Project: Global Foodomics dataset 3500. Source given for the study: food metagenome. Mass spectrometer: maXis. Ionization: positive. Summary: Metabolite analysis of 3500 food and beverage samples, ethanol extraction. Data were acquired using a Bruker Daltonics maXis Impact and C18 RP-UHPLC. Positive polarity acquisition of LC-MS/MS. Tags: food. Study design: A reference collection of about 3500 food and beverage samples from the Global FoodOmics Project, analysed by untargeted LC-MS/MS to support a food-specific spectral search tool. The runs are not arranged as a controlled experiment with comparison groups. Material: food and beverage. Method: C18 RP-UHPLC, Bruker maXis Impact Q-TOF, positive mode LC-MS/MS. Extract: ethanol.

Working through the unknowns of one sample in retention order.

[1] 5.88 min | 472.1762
**faint (up to 10%)** 313.107 [C18H17O5+]	342.153 [C20H24NO2S+]	382.181 [C21H29NNaO2S+ loss of C2H2O4]	384.125 [C19H23NNaO4S+ loss of C4H8O2]	428.187 [C22H31NNaO4S+ loss of CO2]	431.128
**moderate (10 to 30%)** 341.141 [C15H26NaO5S+]	386.134	426.188 [C22H29NNaO6+ loss of CH2S]
**intense (over 30%)** 385.132 [C19H24NNaO4S+•]	429.122 [C20H24NNaO6S+•]	430.129 [C20H25NNaO6S+ loss of C3H6]
Assignment: Best ion formula, uncertain: C23H31NNaO6S+. This ion alone may not settle the call.

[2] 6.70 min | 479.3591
**faint (up to 10%)** 95.084	109.077 [C6H9N2+]	124.088 [C6H10N3+]	126.101	168.114	171.096	180.115 [C11H16O2+•]	206.092	212.100	223.118	239.236	361.229	435.371 [C25H47N4O2+ loss of CO2]
**moderate (10 to 30%)** 153.064	197.141 [C9H17N4O+]	224.104 [C10H14N3O3+]	242.132
**intense (over 30%)** 170.093 [C7H12N3O2+]	241.129	479.360 [C26H47N4O4+ (precursor)]
Assignment: Composition C26H47N4O4+; not identified further. Likely class: Carboxylic acids and derivatives.

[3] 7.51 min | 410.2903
**faint (up to 10%)** 79.054	81.072	85.049	105.071	109.104	123.116	131.037	133.098	135.119	161.134	245.228
**moderate (10 to 30%)** 95.086 [C7H11+]	263.237 [C18H31O+]
**intense (over 30%)** 84.046	102.057	130.050 [C5H8NO3+]	148.060 [C5H10NO4+]
Assignment: Ion C23H40NO5+, likely [M+H]+ of C23H39NO5; structure open. This ion alone may not settle the call.

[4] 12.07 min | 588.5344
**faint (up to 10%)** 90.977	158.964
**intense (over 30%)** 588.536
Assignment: Reads as inorganic or metal-containing ion. This scan alone may not settle the call.

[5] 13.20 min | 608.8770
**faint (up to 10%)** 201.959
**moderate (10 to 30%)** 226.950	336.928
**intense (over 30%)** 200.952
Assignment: Reads as inorganic or metal-containing ion.
